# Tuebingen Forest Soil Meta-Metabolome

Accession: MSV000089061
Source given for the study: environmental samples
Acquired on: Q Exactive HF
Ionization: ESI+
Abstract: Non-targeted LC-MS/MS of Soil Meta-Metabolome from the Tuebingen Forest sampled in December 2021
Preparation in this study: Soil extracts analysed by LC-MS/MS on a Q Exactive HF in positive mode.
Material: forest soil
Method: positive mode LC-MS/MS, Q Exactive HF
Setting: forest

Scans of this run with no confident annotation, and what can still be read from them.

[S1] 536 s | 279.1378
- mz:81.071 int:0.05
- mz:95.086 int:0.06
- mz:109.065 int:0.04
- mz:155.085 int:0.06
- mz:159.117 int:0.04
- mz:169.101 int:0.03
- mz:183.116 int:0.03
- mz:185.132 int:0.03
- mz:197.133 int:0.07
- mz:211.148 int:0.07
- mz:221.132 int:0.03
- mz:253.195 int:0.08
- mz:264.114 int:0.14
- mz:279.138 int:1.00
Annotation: Tentative composition C19H19O2+. Confidence 0.83.
Peak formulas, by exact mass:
  279.138 precursor
  264.114 C18H16O2+•
  221.132 C17H17+
  197.133 C15H17+
  183.116 C14H15+
  169.101 C13H13+
  159.117 C12H15+
  155.085 C12H11+
  109.065 C7H9O+
  95.086 C7H11+
  81.071 C6H9+

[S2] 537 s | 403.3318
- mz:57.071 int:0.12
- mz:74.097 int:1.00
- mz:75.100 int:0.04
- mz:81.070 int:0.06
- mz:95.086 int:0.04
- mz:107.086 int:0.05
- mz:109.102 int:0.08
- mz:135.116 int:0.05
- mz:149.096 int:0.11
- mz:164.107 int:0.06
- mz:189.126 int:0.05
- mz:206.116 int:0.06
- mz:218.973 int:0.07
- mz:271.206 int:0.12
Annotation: Tentative composition C25H43N2O2+. Confidence 0.62.
Peak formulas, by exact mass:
  271.206 C19H27O+
  164.107 C10H14NO+
  149.096 C10H13O+
  135.116 C10H15+
  109.102 C8H13+
  107.086 C8H11+
  81.070 C6H9+
  74.097 C4H12N+
  57.071 C4H9+

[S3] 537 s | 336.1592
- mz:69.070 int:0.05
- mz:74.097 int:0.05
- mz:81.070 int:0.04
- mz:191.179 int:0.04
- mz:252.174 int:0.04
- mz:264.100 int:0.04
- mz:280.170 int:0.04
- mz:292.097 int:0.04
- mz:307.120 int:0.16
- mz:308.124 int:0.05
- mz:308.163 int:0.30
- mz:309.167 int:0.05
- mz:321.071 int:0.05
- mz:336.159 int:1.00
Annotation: Tentative composition C21H22NO3+. Confidence 0.61.
Peak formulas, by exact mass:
  336.159 precursor
  307.120 C19H17NO3+•
  292.097 C18H14NO3+
  280.170 C19H22NO+
  252.174 C18H22N+
  81.070 C6H9+
  74.097 C4H12N+
  69.070 C5H9+

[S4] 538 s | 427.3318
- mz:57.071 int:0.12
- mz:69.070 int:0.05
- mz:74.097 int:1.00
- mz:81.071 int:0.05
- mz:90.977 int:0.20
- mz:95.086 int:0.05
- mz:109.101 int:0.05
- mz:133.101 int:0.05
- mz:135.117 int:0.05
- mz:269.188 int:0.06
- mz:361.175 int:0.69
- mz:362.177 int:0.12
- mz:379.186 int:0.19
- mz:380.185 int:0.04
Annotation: Tentative composition C27H43N2O2+. Much of the strong signal is not assigned to this ion.

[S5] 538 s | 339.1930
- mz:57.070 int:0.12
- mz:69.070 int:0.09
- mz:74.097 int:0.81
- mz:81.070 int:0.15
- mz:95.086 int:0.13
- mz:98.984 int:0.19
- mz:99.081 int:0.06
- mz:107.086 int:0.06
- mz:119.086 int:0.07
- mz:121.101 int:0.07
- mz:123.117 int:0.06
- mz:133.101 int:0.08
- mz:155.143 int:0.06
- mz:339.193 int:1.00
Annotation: Tentative composition C20H28NaO3+.

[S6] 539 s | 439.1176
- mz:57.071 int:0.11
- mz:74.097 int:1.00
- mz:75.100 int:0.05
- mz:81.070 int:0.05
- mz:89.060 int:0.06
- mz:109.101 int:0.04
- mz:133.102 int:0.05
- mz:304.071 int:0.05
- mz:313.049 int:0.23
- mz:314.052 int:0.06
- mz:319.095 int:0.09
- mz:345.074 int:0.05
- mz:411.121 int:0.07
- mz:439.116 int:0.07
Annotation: Low-mass fragments fit 89.060 C4H9O2+, 74.097 C4H12N+. No confident formula. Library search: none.

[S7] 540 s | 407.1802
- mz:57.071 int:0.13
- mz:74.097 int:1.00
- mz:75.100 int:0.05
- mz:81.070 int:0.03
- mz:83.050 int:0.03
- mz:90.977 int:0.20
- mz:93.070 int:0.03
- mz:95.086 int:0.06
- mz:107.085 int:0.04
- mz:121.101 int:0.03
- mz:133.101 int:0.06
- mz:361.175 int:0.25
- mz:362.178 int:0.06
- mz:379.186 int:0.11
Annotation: Mass differences fit CO to 379.186, CH2O2 to 361.175. Low-mass fragments fit 95.086 C7H11+, 74.097 C4H12N+. Candidate ion formulas, none certain: C20H27N2O7+ (62% of fragment height). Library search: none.

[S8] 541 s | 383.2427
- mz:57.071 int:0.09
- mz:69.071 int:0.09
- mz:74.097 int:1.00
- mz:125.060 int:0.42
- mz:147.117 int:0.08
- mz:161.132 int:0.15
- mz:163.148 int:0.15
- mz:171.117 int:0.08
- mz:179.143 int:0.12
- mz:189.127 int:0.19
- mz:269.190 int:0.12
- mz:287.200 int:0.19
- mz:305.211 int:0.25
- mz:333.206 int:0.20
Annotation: The ion is C21H35O6+. This ion alone may not settle the call. Confidence 0.91.
Peak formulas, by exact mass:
  333.206 C20H29O4+
  305.211 C19H29O3+
  287.200 C19H27O2+
  269.190 C19H25O+
  189.127 C13H17O+
  179.143 C12H19O+
  171.117 C13H15+
  163.148 C12H19+
  161.132 C12H17+
  147.117 C11H15+
  125.060 C7H9O2+
  69.071 C5H9+
  57.071 C4H9+

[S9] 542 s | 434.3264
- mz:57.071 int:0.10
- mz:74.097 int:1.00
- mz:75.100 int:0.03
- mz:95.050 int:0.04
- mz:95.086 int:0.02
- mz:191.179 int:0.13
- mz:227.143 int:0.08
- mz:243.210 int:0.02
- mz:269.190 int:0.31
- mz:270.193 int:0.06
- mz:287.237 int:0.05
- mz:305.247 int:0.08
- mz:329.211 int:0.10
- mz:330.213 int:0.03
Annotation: Tentative composition C26H44NO4+. This ion alone may not settle the call. Confidence 0.71.
Peak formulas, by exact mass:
  305.247 C20H33O2+
  287.237 C20H31O+
  227.143 C16H19O+
  191.179 C14H23+
  74.097 C4H12N+
  57.071 C4H9+

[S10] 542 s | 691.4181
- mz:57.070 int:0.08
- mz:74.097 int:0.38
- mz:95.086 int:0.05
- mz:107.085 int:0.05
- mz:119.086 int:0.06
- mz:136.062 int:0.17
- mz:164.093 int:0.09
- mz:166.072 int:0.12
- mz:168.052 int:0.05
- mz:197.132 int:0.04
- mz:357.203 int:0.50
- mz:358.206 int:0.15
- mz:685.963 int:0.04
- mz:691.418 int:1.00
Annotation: Tentative composition C40H60NaO8+.

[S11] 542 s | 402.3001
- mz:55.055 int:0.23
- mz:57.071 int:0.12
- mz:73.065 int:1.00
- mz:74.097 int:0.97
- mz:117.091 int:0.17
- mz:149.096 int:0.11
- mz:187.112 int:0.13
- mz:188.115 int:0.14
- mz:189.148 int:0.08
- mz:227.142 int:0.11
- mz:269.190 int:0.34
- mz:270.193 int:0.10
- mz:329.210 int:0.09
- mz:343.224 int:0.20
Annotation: Tentative composition C25H40NO3+. Confidence 0.66.
Candidates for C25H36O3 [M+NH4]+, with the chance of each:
  0.10 C=C1CCCC2C1(C)CCC(C)C2(C)CCC(C)=CC=CC1=CC(=O)OC1O
  0.90 none of these
Peak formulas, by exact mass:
  269.190 C19H25O+
  227.142 C16H19O+
  189.148 C10H21O3+
  187.112 C13H15O+
  149.096 C10H13O+
  117.091 C6H13O2+
  74.097 C4H12N+
  73.065 C4H9O+
  57.071 C4H9+
  55.055 C4H7+

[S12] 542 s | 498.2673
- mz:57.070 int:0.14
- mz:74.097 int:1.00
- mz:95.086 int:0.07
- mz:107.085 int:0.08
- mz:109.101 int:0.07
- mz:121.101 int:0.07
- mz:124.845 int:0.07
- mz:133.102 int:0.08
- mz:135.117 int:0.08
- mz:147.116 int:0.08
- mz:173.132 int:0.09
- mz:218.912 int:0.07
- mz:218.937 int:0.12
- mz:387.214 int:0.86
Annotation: Low-mass fragments fit 173.132 C13H17+, 135.117 C10H15+, 109.101 C8H13+, 107.085 C8H11+, 95.086 C7H11+, 74.097 C4H12N+, 57.070 C4H9+. Candidate ion formulas, none certain: C23H41NNaO9+ (76% of fragment height). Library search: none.

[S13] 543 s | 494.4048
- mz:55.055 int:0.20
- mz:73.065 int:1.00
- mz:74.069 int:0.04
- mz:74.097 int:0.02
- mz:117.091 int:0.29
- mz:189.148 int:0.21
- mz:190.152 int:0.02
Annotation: Candidate ion formulas, none certain: C26H56NO7+ (62% of fragment height). Assuming C26H56NO7+: fragments: 189.148 C10H21O3+, 117.091 C6H13O2+, 73.065 C4H9O+, 55.055 C4H7+. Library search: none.

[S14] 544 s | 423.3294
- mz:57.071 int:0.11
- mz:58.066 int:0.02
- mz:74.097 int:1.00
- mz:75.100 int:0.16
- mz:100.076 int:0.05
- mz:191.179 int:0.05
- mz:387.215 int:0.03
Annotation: The ion is C25H44NO4+. The selected precursor is its M+1 isotope peak. Confidence 0.96.

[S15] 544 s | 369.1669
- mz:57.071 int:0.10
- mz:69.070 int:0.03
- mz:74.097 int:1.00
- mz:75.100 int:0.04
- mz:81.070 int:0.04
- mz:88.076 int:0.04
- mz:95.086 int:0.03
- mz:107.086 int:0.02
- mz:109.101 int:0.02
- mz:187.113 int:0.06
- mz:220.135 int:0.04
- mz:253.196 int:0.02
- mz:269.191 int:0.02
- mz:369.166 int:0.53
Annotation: The ion is C20H26NaO5+. This ion alone may not settle the call. Much of the strong signal is not assigned to this ion.
